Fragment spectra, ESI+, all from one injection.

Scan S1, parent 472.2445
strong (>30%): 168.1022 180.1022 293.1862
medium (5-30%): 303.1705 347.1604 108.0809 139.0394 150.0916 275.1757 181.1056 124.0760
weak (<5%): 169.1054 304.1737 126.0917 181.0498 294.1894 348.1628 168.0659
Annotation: Best ion formula, uncertain: C25H34N3O6+. Eluted at 204 s.
Peaks: 108.0809 C7H10N+ | 124.0760 C7H10NO+ | 126.0917 C7H12NO+ | 139.0394 C7H7O3+ | 150.0916 C9H12NO+ | 168.1022 C9H14NO2+ | 180.1022 C10H14NO2+ | 181.0498 C9H9O4+ | 275.1757 C16H23N2O2+ (C9H11NO4 lost) | 293.1862 C16H25N2O3+ (C9H9NO3 lost) | 303.1705 C17H23N2O3+ (C8H11NO3 lost) | 347.1604 C18H23N2O5+ (C7H11NO lost)

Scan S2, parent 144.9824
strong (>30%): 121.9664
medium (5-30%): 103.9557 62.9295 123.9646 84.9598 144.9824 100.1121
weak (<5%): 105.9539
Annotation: Likely inorganic or metal-containing ion. Eluted at 208 s.

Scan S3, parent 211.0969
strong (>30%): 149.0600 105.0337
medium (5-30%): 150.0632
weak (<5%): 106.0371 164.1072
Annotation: [M+H]+ of C11H14O4; a weak lead is 2-(2-Hydroxyethoxy)ethyl benzoate, O=C(OCCOCCO)c1ccccc1 or something close to it. Likely class: Benzene and substituted derivatives. Eluted at 203 s.
Ranked candidates for C11H14O4 [M+H]+: 2-(2-Hydroxyethoxy)ethyl benzoate, O=C(OCCOCCO)c1ccccc1 (0.44) | other (0.56)
Peaks: 105.0337 C7H5O+ (C4H10O3 lost) | 149.0600 C9H9O2+ (C2H6O2 lost)

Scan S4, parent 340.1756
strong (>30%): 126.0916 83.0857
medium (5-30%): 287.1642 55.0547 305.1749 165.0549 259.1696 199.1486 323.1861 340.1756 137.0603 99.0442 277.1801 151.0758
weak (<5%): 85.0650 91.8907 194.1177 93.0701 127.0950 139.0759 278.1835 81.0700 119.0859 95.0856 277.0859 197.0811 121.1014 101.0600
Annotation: Best ion formula, uncertain: C17H26NO6+. Eluted at 204 s.
Peaks: 55.0547 C4H7+ | 81.0700 C6H9+ | 83.0857 C6H11+ | 85.0650 C5H9O+ | 93.0701 C7H9+ | 95.0856 C7H11+ | 99.0442 C5H7O2+ | 119.0859 C9H11+ | 126.0916 C7H12NO+ | 137.0603 C8H9O2+ | 139.0759 C8H11O2+ | 151.0758 C9H11O2+ (C8H15NO4 lost) | 165.0549 C9H9O3+ (C8H17NO3 lost) | 194.1177 C11H16NO2+ (C6H10O4 lost) | 197.0811 C10H13O4+ (C7H13NO2 lost) | 199.1486 C15H19+ (C2H7NO6 lost) | 340.1756 precursor

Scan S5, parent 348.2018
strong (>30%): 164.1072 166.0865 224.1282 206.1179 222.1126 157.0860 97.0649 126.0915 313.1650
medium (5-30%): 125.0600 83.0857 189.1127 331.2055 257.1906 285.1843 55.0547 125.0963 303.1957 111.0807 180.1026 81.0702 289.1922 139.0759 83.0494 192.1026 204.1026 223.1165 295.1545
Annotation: The ion is C16H30NO7+. A better scan would help confirm this. Eluted at 210 s.
Peaks: 55.0547 C4H7+ | 81.0702 C6H9+ | 83.0494 C5H7O+ | 83.0857 C6H11+ | 97.0649 C6H9O+ | 111.0807 C7H11O+ | 125.0600 C7H9O2+ | 125.0963 C8H13O+ | 139.0759 C8H11O2+ | 157.0860 C8H13O3+ (C8H17NO4 lost) | 164.1072 C10H14NO+ (C6H16O6 lost) | 166.0865 C9H12NO2+ (C7H18O5 lost) | 180.1026 C10H14NO2+ (C6H16O5 lost) | 189.1127 C9H17O4+ (C7H13NO3 lost) | 295.1545 C16H23O5+ (2 H2O + NH3 lost) | 313.1650 C16H25O6+ (H2O + NH3 lost)

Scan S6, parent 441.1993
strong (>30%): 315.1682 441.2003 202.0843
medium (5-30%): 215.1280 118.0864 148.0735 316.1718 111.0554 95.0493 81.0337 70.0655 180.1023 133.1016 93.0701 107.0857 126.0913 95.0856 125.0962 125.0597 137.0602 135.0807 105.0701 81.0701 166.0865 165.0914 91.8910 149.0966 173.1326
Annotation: By mass alone: 173.1326 C13H17+, 149.0966 C10H13O+, 135.0807 C9H11O+, 133.1016 C10H13+, 125.0962 C8H13O+, 125.0597 C7H9O2+, 118.0864 C5H12NO2+, 111.0554 C5H7N2O+, 107.0857 C8H11+, 105.0701 C8H9+, 95.0856 C7H11+, 95.0493 C6H7O+, 93.0701 C7H9+, 81.0701 C6H9+, 81.0337 C5H5O+, 70.0655 C4H8N+. No formula scored well. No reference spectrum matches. Eluted at 211 s.

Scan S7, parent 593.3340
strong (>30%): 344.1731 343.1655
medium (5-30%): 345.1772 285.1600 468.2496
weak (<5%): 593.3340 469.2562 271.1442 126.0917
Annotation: Ion C33H45N4O6+, likely [M+H]+ of C33H44N4O6; structure open. Likely class: Tetrapyrroles and derivatives. Eluted at 203 s.
Ranked candidates for C33H44N4O6 [M+H]+: CCC1=C(C)C(Cc2[nH]c(C=C3N=C(CC4NC(=O)C(C)C4CC)C(C)=C3CCC(=O)O)c(CCC(=O)O)c2C)NC1=O (in silico) (0.16) | other (0.84)
Peaks: 285.1600 C17H21N2O2+ | 343.1655 C19H23N2O4+ | 344.1731 C19H24N2O4+• | 468.2496 C26H34N3O5+ (C7H11NO lost) | 593.3340 precursor

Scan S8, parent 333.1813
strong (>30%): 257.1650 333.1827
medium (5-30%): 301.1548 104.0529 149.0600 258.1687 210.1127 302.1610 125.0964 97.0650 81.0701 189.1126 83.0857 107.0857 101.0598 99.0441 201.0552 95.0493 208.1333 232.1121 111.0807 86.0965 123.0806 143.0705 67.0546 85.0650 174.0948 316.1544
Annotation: Ion C18H25N2O4+, likely [M+H]+ of C18H24N2O4; structure open. A better scan would help confirm this. Eluted at 210 s.
Peaks: 67.0546 C5H7+ | 81.0701 C6H9+ | 83.0857 C6H11+ | 85.0650 C5H9O+ | 86.0965 C5H12N+ | 95.0493 C6H7O+ | 97.0650 C6H9O+ | 99.0441 C5H7O2+ | 101.0598 C5H9O2+ | 107.0857 C8H11+ | 111.0807 C7H11O+ | 123.0806 C8H11O+ | 125.0964 C8H13O+ | 143.0705 C7H11O3+ (C11H14N2O lost) | 149.0600 C9H9O2+ (C9H16N2O2 lost) | 189.1126 C9H17O4+ (C9H8N2 lost) | 201.0552 C12H9O3+ (C6H16N2O lost) | 208.1333 C12H18NO2+ (C6H7NO2 lost) | 210.1127 C11H16NO3+ (C7H9NO lost) | 232.1121 C17H14N+ (CH11NO4 lost) | 257.1650 C16H21N2O+ (C2H4O3 lost) | 301.1548 C17H21N2O3+ (CH4O lost) | 316.1544 C18H22NO4+ (NH3 lost) | 333.1827 precursor

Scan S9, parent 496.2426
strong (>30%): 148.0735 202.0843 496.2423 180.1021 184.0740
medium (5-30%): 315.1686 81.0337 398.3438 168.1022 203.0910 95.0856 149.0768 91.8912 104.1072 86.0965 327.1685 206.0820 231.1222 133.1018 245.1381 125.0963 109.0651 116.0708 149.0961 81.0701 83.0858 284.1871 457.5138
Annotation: By mass alone: 133.1018 C10H13+, 125.0963 C8H13O+, 116.0708 C5H10NO2+, 109.0651 C7H9O+, 104.1072 C5H14NO+, 95.0856 C7H11+, 86.0965 C5H12N+, 83.0858 C6H11+, 81.0701 C6H9+, 81.0337 C5H5O+. Tentative formulas, best first: C25H35N3NaO6+ (score 0.10, explains 88%). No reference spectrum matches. Eluted at 207 s.

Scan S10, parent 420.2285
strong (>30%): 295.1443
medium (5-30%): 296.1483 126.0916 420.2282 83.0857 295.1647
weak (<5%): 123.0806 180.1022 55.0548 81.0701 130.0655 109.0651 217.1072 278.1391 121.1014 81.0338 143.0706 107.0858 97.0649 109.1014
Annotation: Best ion formula, uncertain: C25H30N3O3+. Eluted at 204 s.
Peaks: 55.0548 C4H7+ | 81.0701 C6H9+ | 83.0857 C6H11+ | 123.0806 C8H11O+ | 126.0916 C7H12NO+ | 130.0655 C9H8N+ | 180.1022 C10H14NO2+ | 295.1443 C18H19N2O2+ (C7H11NO lost) | 420.2282 precursor

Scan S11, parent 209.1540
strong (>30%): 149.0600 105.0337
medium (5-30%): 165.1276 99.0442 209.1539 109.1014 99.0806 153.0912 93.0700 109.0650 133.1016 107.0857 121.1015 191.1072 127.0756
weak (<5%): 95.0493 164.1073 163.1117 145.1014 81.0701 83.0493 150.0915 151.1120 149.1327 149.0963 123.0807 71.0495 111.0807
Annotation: Ion C13H21O2+, likely [M+H]+ of C13H20O2; structure open. Eluted at 201 s.
Peaks: 81.0701 C6H9+ (C7H12O2 lost) | 83.0493 C5H7O+ (C8H14O lost) | 93.0700 C7H9+ (C6H12O2 lost) | 95.0493 C6H7O+ (C7H14O lost) | 99.0442 C5H7O2+ (C8H14 lost) | 99.0806 C6H11O+ (C7H10O lost) | 105.0337 C7H5O+ (C6H16O lost) | 107.0857 C8H11+ (C5H10O2 lost) | 109.0650 C7H9O+ (C6H12O lost) | 109.1014 C8H13+ (C5H8O2 lost) | 121.1015 C9H13+ (C4H8O2 lost) | 127.0756 C7H11O2+ (C6H10 lost) | 133.1016 C10H13+ (C3H8O2 lost) | 145.1014 C11H13+ (C2H8O2 lost) | 151.1120 C10H15O+ (C3H6O lost) | 153.0912 C9H13O2+ (C4H8 lost) | 163.1117 C11H15O+ (C2H6O lost) | 165.1276 C11H17O+ (C2H4O lost) | 209.1539 precursor

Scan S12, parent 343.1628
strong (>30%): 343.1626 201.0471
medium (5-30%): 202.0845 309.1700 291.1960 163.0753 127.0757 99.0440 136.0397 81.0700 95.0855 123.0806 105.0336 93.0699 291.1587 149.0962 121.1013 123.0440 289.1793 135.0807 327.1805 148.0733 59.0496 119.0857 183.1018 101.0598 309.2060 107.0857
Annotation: Best ion formula, uncertain: C17H24N2NaO4+. A better scan would help confirm this. Eluted at 202 s.
Peaks: 59.0496 C3H7O+ | 81.0700 C6H9+ | 93.0699 C7H9+ | 95.0855 C7H11+ | 99.0440 C5H7O2+ | 101.0598 C5H9O2+ | 105.0336 C7H5O+ | 107.0857 C8H11+ | 119.0857 C9H11+ | 121.1013 C9H13+ | 123.0440 C7H7O2+ | 123.0806 C8H11O+ | 127.0757 C7H11O2+ | 135.0807 C9H11O+ | 136.0397 C7H6NO2+ | 148.0733 C7H11NNaO+ (C10H13NO3 lost) | 149.0962 C10H13O+ (C7H11N2NaO3 lost) | 163.0753 C10H11O2+ (C7H13N2NaO2 lost) | 183.1018 C10H15O3+ (C7H9N2NaO lost) | 202.0845 C10H13NNaO2+ (C7H11NO2 lost) | 291.1587 C17H23O4+ (HN2Na lost) | 343.1626 precursor

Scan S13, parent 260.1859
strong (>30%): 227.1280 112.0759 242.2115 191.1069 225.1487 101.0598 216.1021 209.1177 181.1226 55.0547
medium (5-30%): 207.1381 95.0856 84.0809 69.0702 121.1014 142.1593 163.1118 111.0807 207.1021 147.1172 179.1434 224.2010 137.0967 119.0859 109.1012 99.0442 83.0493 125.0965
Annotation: The ion is C13H26NO4+. Eluted at 200 s.
Peaks: 55.0547 C4H7+ | 69.0702 C5H9+ (C8H17NO4 lost) | 83.0493 C5H7O+ (C8H19NO3 lost) | 95.0856 C7H11+ (C6H15NO4 lost) | 99.0442 C5H7O2+ (C8H19NO2 lost) | 101.0598 C5H9O2+ (C8H17NO2 lost) | 109.1012 C8H13+ (C5H13NO4 lost) | 111.0807 C7H11O+ (C6H15NO3 lost) | 119.0859 C9H11+ (C4H15NO4 lost) | 121.1014 C9H13+ (C4H13NO4 lost) | 125.0965 C8H13O+ (C5H13NO3 lost) | 137.0967 C9H13O+ (C4H13NO3 lost) | 147.1172 C11H15+ (C2H11NO4 lost) | 163.1118 C11H15O+ (C2H11NO3 lost) | 179.1434 C12H19O+ (CH7NO3 lost) | 181.1226 C11H17O2+ (C2H9NO2 lost) | 207.1381 C13H19O2+ (2 H2O + NH3 lost) | 225.1487 C13H21O3+ (H2O + NH3 lost)

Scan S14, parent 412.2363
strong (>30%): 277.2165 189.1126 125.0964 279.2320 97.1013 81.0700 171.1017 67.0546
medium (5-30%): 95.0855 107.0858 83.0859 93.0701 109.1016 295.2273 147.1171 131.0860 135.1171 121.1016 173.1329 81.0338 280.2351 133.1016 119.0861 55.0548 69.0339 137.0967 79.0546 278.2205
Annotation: Best ion formula, uncertain: C18H38NO7S+. Eluted at 205 s.
Peaks: 55.0548 C4H7+ | 67.0546 C5H7+ | 69.0339 C4H5O+ | 79.0546 C6H7+ | 81.0338 C5H5O+ | 81.0700 C6H9+ | 83.0859 C6H11+ | 93.0701 C7H9+ | 95.0855 C7H11+ | 97.1013 C7H13+ | 107.0858 C8H11+ | 109.1016 C8H13+ | 119.0861 C9H11+ | 121.1016 C9H13+ | 125.0964 C8H13O+ | 131.0860 C10H11+ | 133.1016 C10H13+ | 135.1171 C10H15+ | 137.0967 C9H13O+ | 147.1171 C11H15+ | 171.1017 C9H15O3+ | 173.1329 C13H17+ | 189.1126 C9H17O4+

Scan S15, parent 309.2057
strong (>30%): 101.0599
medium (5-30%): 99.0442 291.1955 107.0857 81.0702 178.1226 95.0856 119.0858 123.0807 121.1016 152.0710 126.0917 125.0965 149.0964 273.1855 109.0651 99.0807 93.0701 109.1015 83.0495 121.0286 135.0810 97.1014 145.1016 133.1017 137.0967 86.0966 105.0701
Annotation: Mass differences fit H2O to 291.1955, 2 H2O to 273.1855. By mass alone: 149.0964 C10H13O+, 145.1016 C11H13+, 137.0967 C9H13O+, 135.0810 C9H11O+, 133.1017 C10H13+, 125.0965 C8H13O+, 123.0807 C8H11O+, 121.1016 C9H13+, 119.0858 C9H11+, 109.1015 C8H13+, 109.0651 C7H9O+, 107.0857 C8H11+, 105.0701 C8H9+, 101.0599 C5H9O2+, 99.0807 C6H11O+, 99.0442 C5H7O2+, 97.1014 C7H13+, 95.0856 C7H11+, 93.0701 C7H9+, 86.0966 C5H12N+, 83.0495 C5H7O+, 81.0702 C6H9+. No formula scored well. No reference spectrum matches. Eluted at 202 s.

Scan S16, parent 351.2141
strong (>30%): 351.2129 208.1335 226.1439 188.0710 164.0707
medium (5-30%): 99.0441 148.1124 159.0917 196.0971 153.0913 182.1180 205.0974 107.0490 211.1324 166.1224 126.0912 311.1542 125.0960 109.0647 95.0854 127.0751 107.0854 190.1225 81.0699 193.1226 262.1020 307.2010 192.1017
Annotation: Best ion formula, uncertain: C18H32NaO5+. A better scan would help confirm this. Much of the strong signal is not assigned to this ion. Eluted at 207 s.

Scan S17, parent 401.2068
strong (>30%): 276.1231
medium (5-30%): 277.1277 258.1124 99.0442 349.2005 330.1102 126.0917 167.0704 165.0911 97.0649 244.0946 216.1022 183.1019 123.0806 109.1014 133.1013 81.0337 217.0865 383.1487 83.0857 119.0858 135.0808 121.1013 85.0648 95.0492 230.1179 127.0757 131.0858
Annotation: Best ion formula, uncertain: C22H29N2O5+. Eluted at 208 s.
Peaks: 81.0337 C5H5O+ | 83.0857 C6H11+ | 85.0648 C5H9O+ | 95.0492 C6H7O+ | 97.0649 C6H9O+ | 99.0442 C5H7O2+ | 109.1014 C8H13+ | 119.0858 C9H11+ | 121.1013 C9H13+ | 123.0806 C8H11O+ | 126.0917 C7H12NO+ | 127.0757 C7H11O2+ | 131.0858 C10H11+ | 133.1013 C10H13+ | 135.0808 C9H11O+ | 165.0911 C10H13O2+ | 167.0704 C9H11O3+ | 183.1019 C10H15O3+ | 216.1022 C13H14NO2+ (C9H15NO3 lost) | 217.0865 C13H13O3+ (C9H16N2O2 lost) | 230.1179 C14H16NO2+ (C8H13NO3 lost) | 258.1124 C15H16NO3+ (C7H13NO2 lost) | 276.1231 C15H18NO4+ (C7H11NO lost)

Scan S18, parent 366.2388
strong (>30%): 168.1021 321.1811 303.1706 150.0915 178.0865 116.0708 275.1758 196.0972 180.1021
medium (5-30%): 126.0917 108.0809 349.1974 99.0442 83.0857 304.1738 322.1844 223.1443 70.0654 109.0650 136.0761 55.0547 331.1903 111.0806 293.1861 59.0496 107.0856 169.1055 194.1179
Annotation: Mass differences fit C2H7N to 321.1811, C3H9NO2 to 275.1758. Tentative formulas, best first: C19H32N3O4+ (score 0.64, explains 89%). If right, neutral C19H31N3O4, [M+H]+. If C19H32N3O4+: main product ions: 321.1811 C17H25N2O4+, 303.1706 C17H23N2O3+, 293.1861 C16H25N2O3+, 275.1758 C16H23N2O2+, 223.1443 C12H19N2O2+, 196.0972 C10H14NO3+, 194.1179 C11H16NO2+, 180.1021 C10H14NO2+, 178.0865 C10H12NO2+, 168.1021 C9H14NO2+, 150.0915 C9H12NO+, 136.0761 C8H10NO+, 126.0917 C7H12NO+, 116.0708 C5H10NO2+, 111.0806 C7H11O+, 109.0650 C7H9O+, 108.0809 C7H10N+, 107.0856 C8H11+, 99.0442 C5H7O2+, 83.0857 C6H11+, 70.0654 C4H8N+, 59.0496 C3H7O+, 55.0547 C4H7+. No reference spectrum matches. Eluted at 200 s.

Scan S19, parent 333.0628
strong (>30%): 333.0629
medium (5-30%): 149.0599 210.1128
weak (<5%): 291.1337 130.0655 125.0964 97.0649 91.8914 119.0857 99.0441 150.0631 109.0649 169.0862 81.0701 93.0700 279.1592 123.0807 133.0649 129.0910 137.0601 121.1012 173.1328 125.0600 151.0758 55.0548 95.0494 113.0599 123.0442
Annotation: Tentatively Sulfadimethoxine, COc1cc(NS(=O)(=O)c2ccc(N)cc2)nc(OC)n1 (C12H14N4O4S, [M+Na]+). Likely class: Benzene and substituted derivatives. This ion alone may not settle the call. Eluted at 206 s.
Peaks: 55.0548 C4H7+ | 81.0701 C6H9+ | 93.0700 C7H9+ | 95.0494 C6H7O+ | 97.0649 C6H9O+ | 99.0441 C5H7O2+ | 109.0649 C7H9O+ | 113.0599 C6H9O2+ | 119.0857 C9H11+ | 121.1012 C9H13+ | 123.0442 C7H7O2+ | 123.0807 C8H11O+ | 125.0600 C7H9O2+ | 125.0964 C8H13O+ | 130.0655 C9H8N+ | 133.0649 C9H9O+ (C3H5N4NaO3S lost) | 137.0601 C8H9O2+ (C4H5N4NaO2S lost) | 149.0599 C9H9O2+ (C3H5N4NaO2S lost) | 151.0758 C9H11O2+ (C3H3N4NaO2S lost) | 169.0862 C9H13O3+ (C3HN4NaOS lost) | 333.0629 precursor

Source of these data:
Sample origin: Homo sapiens
Mass spectrometer: Q Exactive
Study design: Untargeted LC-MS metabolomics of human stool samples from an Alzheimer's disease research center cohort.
Material: stool
Study: U19 Stanford ADRC Samples
Tags: metabolomics, stool samples
